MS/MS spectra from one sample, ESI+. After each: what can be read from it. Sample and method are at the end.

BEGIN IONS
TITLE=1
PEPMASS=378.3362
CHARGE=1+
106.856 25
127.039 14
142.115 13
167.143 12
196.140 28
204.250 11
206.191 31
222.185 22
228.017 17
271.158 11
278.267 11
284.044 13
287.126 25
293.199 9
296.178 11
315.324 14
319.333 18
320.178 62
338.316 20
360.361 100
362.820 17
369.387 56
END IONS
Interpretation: Composition C22H45NNaO2+; not identified further. Another ion of the same compound would help confirm this. Some main peaks are unassigned, so the spectrum may be mixed. Observed at 1760 s.

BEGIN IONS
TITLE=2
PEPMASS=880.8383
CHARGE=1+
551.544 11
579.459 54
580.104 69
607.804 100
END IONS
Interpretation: Best ion formula, uncertain: C55H110NO6+. Some main peaks are unassigned, so the spectrum may be mixed. Observed at 1750 s.

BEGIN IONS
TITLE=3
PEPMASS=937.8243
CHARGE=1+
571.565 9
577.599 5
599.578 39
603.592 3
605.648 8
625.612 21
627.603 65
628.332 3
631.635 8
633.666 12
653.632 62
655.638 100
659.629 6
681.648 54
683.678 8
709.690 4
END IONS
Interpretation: Composition C59H110NaO6+; not identified further. A better scan would help confirm this. Observed at 1747 s.

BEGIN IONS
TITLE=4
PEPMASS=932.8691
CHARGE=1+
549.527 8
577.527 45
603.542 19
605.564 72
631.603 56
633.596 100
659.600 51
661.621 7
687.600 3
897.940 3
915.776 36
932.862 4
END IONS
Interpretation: Composition C59H114NO6+; not identified further. Observed at 1747 s.

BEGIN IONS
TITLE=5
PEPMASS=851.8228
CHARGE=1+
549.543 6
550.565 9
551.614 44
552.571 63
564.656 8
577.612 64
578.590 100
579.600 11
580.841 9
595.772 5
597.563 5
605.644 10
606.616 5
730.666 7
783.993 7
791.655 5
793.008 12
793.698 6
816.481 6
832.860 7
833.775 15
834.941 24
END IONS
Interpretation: Best ion formula, uncertain: C53H107N2O5+. A better scan would help confirm this. Observed at 1744 s.

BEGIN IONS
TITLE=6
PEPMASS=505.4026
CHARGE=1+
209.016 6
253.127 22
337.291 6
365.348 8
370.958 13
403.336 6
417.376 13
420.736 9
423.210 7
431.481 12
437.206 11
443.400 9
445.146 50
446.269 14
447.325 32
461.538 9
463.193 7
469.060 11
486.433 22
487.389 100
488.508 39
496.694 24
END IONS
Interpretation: Best ion formula, uncertain: C30H53N2O4+. A better scan would help confirm this. Some main peaks are unassigned, so the spectrum may be mixed. Observed at 1762 s.

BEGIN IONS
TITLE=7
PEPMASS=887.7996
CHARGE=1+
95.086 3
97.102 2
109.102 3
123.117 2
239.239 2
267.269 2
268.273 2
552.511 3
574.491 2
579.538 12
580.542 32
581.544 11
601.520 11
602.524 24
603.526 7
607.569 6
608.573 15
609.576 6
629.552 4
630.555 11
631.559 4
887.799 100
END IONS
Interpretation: Best ion formula, uncertain: C55H106NaO6+. What was isolated is the M+2 isotope of that ion. Observed at 1755 s.

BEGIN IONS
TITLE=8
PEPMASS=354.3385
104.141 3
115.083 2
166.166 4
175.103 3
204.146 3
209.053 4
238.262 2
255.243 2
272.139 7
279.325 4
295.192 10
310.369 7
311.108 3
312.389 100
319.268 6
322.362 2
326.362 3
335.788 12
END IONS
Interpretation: Best ion formula, uncertain: C22H44NO2+. Some main peaks are unassigned, so the spectrum may be mixed. Observed at 1762 s.

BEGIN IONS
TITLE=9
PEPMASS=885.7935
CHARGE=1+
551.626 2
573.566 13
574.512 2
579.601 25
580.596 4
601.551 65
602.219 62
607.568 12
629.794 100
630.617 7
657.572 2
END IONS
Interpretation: Composition C55H106NaO6+; not identified further. A better scan would help confirm this. Observed at 1751 s.

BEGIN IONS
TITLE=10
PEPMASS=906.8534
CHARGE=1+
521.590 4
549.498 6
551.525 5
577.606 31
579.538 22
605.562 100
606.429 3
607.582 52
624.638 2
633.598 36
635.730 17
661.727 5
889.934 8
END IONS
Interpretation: Composition C57H112NO6+; not identified further. Observed at 1757 s.

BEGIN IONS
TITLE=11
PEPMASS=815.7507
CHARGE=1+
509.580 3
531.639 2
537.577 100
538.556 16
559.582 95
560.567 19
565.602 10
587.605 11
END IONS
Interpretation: Best ion formula, uncertain: C51H100NaO5+. Another ion of the same compound would help confirm this. Observed at 1743 s.

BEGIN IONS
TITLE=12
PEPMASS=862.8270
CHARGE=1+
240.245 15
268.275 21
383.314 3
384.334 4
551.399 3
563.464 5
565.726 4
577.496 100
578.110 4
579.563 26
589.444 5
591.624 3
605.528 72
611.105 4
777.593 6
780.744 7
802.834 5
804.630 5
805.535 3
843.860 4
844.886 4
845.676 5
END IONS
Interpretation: Best ion formula, uncertain: C55H108NO5+. A better scan would help confirm this. Some main peaks are unassigned, so the spectrum may be mixed. Observed at 1760 s.

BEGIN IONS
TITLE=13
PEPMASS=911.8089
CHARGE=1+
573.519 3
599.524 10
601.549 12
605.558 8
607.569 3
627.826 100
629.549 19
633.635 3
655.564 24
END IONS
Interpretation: Best ion formula, uncertain: C57H108NaO6+. A better scan would help confirm this. Observed at 1748 s.

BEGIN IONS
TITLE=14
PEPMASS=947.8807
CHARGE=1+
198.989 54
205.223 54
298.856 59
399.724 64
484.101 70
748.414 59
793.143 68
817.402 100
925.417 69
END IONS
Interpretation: Best ion formula, uncertain: C59H115N2O6+. Another ion of the same compound would help confirm this. Observed at 1750 s.

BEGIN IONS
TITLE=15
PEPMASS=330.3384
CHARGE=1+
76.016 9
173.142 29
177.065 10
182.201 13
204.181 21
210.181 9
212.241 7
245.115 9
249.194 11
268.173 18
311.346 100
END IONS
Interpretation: Best ion formula, uncertain: C20H44NO2+. Some main peaks are unassigned, so the spectrum may be mixed. Observed at 1761 s.

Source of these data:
Species: Homo sapiens
Acquired on: LTQ Orbitrap Velos
Sample: time: 48 h; material: cells; strain: HEK293T; treatment: viral protein NSP12 plasmid
Project: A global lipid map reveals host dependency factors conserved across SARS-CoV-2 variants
